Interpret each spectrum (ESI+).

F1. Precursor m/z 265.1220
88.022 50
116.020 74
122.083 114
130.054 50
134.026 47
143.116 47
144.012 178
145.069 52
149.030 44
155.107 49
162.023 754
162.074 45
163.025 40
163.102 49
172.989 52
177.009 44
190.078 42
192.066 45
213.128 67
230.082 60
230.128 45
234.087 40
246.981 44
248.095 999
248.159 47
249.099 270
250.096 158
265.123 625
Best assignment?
Tentative composition C10H21N2O4S+. RT 0.8 min.
Assigned peaks: 88.022 C3H6NS+ | 134.026 C4H8NO2S+ | 143.116 C7H15N2O+ | 144.012 C5H6NO2S+ | 145.069 C7H13OS+ | 155.107 C9H15O2+ | 162.023 C5H8NO3S+ | 230.082 C10H16NO3S+ | 248.095 C10H18NO4S+ | 265.123 C10H21N2O4S+ precursor

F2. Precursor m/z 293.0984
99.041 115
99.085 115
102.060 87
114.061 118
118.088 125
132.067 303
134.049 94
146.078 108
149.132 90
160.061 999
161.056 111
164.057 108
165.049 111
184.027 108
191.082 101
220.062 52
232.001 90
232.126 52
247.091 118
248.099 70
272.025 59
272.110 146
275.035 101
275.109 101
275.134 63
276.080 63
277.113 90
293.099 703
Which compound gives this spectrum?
Tentatively EDTA, O=C(O)CN(CCN(CC(=O)O)CC(=O)O)CC(=O)O (C10H16N2O8, [M+H]+). Likely class: Carboxylic acids and derivatives. RT 0.8 min.
Structure candidates for C10H16N2O8 [M+H]+, most likely first: 62% EDTA, O=C(O)CN(CCN(CC(=O)O)CC(=O)O)CC(=O)O | 38% none of these
Assigned peaks: 118.088 C5H12NO2+ | 132.067 C5H10NO3+ | 160.061 C6H10NO4+ | 161.056 C5H9N2O4+ | 247.091 C9H15N2O6+ | 293.099 C10H17N2O8+ precursor

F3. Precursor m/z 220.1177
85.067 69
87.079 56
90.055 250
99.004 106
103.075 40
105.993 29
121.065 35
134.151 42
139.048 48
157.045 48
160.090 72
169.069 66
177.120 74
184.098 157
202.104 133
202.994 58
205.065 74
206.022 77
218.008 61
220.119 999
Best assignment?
C9H18NO5+; most likely C9H17NO5 as [M+H]+. No structure assigned. RT 0.8 min.

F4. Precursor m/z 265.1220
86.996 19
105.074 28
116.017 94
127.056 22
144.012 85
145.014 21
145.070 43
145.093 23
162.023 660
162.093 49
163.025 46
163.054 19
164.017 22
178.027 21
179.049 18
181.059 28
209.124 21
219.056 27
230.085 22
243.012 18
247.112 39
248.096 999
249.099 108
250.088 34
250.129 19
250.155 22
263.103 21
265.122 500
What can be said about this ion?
Tentative composition C10H21N2O4S+. RT 0.8 min.
Assigned peaks: 116.017 C4H6NOS+ | 144.012 C5H6NO2S+ | 145.070 C7H13OS+ | 162.023 C5H8NO3S+ | 248.096 C10H18NO4S+ | 265.122 C10H21N2O4S+ precursor

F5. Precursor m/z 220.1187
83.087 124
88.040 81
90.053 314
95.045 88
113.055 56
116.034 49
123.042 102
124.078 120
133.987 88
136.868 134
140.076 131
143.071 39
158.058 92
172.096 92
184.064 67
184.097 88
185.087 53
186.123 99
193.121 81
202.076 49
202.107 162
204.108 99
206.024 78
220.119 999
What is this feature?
C9H18NO5+; most likely C9H17NO5 as [M+H]+. No structure assigned. RT 0.8 min.
Structure candidates for C9H17NO5 [M+H]+, most likely first: 44% pantothenic acid, CC(C)(CO)C(O)C(=O)NCCC(=O)O | 3% 2-[(2,4-dihydroxy-3,3-dimethylbutanoyl)amino]propanoic acid, CC(NC(=O)C(O)C(C)(C)CO)C(=O)O | 53% none of these
Assigned peaks: 83.087 C6H11+ | 88.040 C3H6NO2+ | 90.053 C3H8NO2+ | 116.034 C4H6NO3+ | 123.042 C7H7O2+ | 124.078 C7H10NO+ | 143.071 C7H11O3+ | 172.096 C8H14NO3+ | 184.097 C9H14NO3+ | 202.107 C9H16NO4+ | 220.119 C9H18NO5+ precursor

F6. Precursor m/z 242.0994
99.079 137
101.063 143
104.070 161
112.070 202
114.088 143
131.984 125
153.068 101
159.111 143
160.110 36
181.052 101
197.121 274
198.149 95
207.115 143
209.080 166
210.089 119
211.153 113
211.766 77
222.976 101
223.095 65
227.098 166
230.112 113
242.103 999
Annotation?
The ion is C9H17NNaO5+. Another ion of the same compound would help confirm this. RT 0.8 min.

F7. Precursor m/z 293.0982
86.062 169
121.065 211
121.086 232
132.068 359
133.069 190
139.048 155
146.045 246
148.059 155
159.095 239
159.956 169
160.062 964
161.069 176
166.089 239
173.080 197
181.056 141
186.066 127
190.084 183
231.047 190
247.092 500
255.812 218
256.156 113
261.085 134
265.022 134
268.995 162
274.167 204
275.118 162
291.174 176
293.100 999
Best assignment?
Tentatively EDTA, O=C(O)CN(CCN(CC(=O)O)CC(=O)O)CC(=O)O (C10H16N2O8, [M+H]+). Likely class: Carboxylic acids and derivatives. RT 0.8 min.
Structure candidates for C10H16N2O8 [M+H]+, most likely first: 62% EDTA, O=C(O)CN(CCN(CC(=O)O)CC(=O)O)CC(=O)O | 7% EDDS, O=C(O)CC(NCCNC(CC(=O)O)C(=O)O)C(=O)O | 4% O=COCC(NCCNC(CC(=O)O)C(=O)O)C(=O)O | 4% 2-[2-[bis(carboxymethyl)amino]ethylamino]butanedioic acid, O=C(O)CC(NCCN(CC(=O)O)CC(=O)O)C(=O)O | 23% none of these
Assigned peaks: 86.062 C4H8NO+ | 121.065 C8H9O+ | 121.086 C5H13O3+ | 146.045 C5H8NO4+ | 160.062 C6H10NO4+ | 173.080 C8H13O4+ | 247.092 C9H15N2O6+ | 293.100 C10H17N2O8+ precursor

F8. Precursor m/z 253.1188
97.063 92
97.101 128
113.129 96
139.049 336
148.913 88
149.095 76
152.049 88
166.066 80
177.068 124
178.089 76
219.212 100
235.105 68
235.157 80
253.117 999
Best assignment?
Losses from the precursor: C2H5NO2 to 178.089. Tentative formulas, best first: C12H17N2O4+ (score 0.87, explains 65%). Top candidate: [M+H]+ of C12H16N2O4. Under C12H17N2O4+: assigned ions: 235.105 C12H15N2O3+, 177.068 C9H9N2O2+, 152.049 C11H6N+, 149.095 C10H13O+, 139.049 C6H7N2O2+, 97.101 C7H13+, 97.063 C6H9O+. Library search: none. RT 0.9 min.

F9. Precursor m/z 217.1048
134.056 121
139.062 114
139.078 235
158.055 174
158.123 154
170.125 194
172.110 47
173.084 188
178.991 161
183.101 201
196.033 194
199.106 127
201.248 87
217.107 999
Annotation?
Tentative composition C10H17O5+. This scan alone may not settle the call. RT 0.9 min.

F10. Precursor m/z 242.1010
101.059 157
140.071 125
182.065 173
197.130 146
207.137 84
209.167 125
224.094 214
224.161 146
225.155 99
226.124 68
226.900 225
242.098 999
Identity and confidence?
The ion is C9H17NNaO5+. Another ion of the same compound would help confirm this. RT 0.9 min.

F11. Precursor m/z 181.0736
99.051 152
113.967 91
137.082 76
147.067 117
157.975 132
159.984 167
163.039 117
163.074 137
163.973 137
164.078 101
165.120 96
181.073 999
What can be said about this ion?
Tentative composition C7H9N4O2+. This scan alone may not settle the call. RT 1.1 min.

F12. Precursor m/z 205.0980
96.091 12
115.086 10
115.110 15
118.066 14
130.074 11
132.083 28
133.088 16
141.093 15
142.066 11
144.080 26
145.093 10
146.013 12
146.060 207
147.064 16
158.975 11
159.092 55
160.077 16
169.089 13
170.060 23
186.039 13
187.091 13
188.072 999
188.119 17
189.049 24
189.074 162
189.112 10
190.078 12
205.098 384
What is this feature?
[M+H]+ of C11H12N2O2, probably Tryptophan, NC(Cc1c[nH]c2ccccc12)C(=O)O. Likely class: Indoles and derivatives. RT 1.1 min.
Structure candidates for C11H12N2O2 [M+H]+, most likely first: 83% Tryptophan, NC(Cc1c[nH]c2ccccc12)C(=O)O | 17% none of these
Assigned peaks: 146.060 C9H8NO+ | 159.092 C10H11N2+ tryptophan immonium | 188.072 C11H10NO2+ | 205.098 C11H13N2O2+ precursor

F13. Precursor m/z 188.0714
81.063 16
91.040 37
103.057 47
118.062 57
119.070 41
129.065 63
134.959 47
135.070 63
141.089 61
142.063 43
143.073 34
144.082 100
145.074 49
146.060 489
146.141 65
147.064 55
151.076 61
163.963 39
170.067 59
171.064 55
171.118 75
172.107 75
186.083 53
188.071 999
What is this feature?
The ion is C11H10NO2+. RT 1.1 min.

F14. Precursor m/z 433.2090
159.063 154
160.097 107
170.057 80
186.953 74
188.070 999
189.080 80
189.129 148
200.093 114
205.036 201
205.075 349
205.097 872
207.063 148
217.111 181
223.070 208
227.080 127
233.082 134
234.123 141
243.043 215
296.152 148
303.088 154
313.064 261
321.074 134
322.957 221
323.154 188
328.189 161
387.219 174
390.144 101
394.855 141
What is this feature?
C21H29N4O6+; most likely C21H28N4O6 as [M+H]+. No structure assigned. This scan alone may not settle the call. RT 1.2 min.
Assigned peaks: 160.097 C7H14NO3+ | 170.057 C6H8N3O3+ | 188.070 C11H10NO2+ | 189.129 C13H17O+ | 200.093 C9H14NO4+ | 205.036 C8H5N4O3+ | 205.075 C14H9N2+ | 205.097 C11H13N2O2+ | 223.070 C10H11N2O4+ | 234.123 C12H16N3O2+ | 243.043 C12H7N2O4+ | 303.088 C16H15O6+ | 323.154 C18H19N4O2+

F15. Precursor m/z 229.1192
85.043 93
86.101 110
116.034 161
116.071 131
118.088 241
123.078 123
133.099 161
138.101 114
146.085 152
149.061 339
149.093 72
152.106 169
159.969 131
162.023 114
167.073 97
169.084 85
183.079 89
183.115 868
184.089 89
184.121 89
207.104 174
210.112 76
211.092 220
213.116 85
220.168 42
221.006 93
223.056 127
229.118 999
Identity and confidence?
Tentatively Pyroglutamylvaline, CC(C)C(NC(=O)C1CCC(=O)N1)C(=O)O or a related isomer (C10H16N2O4, [M+H]+). This scan alone may not settle the call. RT 1.2 min.
Structure candidates for C10H16N2O4 [M+H]+, most likely first: 39% Pyroglutamylvaline, CC(C)C(NC(=O)C1CCC(=O)N1)C(=O)O | 61% none of these
Assigned peaks: 116.034 C4H6NO3+ | 116.071 C5H10NO2+ | 123.078 C3H11N2O3+ | 133.099 C5H13N2O2+ | 149.061 C9H9O2+ | 149.093 C5H13N2O3+ | 152.106 C9H14NO+ | 169.084 C9H13O3+ | 183.115 C9H15N2O2+ | 229.118 C10H17N2O4+ precursor

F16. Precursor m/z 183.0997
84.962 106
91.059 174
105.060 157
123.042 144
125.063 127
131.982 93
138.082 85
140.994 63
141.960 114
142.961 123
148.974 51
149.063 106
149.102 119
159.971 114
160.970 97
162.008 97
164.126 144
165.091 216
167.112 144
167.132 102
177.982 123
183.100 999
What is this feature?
Tentative composition C10H15O3+. This scan alone may not settle the call. Much of the strong signal is not assigned to this ion. RT 1.3 min.

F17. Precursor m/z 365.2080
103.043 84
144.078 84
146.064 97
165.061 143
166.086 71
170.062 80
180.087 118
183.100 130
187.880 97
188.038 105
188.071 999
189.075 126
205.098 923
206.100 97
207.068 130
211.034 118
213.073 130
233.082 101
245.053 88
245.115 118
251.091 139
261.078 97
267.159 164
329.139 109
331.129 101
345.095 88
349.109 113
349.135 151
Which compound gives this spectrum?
Tentative formulas, best first: C19H29N2O5+ (score 0.09, explains 67%). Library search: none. RT 1.3 min.

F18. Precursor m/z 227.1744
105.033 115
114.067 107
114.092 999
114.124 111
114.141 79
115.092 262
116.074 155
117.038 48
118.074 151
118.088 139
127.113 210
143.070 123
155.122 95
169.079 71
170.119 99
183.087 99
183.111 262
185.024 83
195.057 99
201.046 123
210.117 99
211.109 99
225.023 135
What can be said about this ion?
The ion is C12H23N2O2+. This scan alone may not settle the call. RT 1.3 min.
Assigned peaks: 105.033 C7H5O+ | 114.092 C6H12NO+ | 127.113 C8H15O+ | 170.119 C9H16NO2+

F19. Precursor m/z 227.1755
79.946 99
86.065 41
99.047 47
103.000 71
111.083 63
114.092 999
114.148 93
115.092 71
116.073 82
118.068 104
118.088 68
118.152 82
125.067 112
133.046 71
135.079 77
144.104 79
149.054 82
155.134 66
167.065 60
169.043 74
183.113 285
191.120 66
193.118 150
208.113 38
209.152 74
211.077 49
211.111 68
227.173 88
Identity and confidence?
Tentative composition C12H23N2O2+. RT 1.3 min.
Assigned peaks: 114.092 C6H12NO+ | 118.088 C5H12NO2+ | 135.079 C9H11O+ | 144.104 C7H14NO2+ | 183.113 C9H15N2O2+ | 227.173 C12H23N2O2+ precursor

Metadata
Organism or sample type: Homo sapiens
Instrument: maXis
Run details: time: Week 10; method: reverse phase C18, positive ESI, Maxis Impact II; material: skin swab, armpit; clinical group: healthy
Dataset: Lululemon clothes study
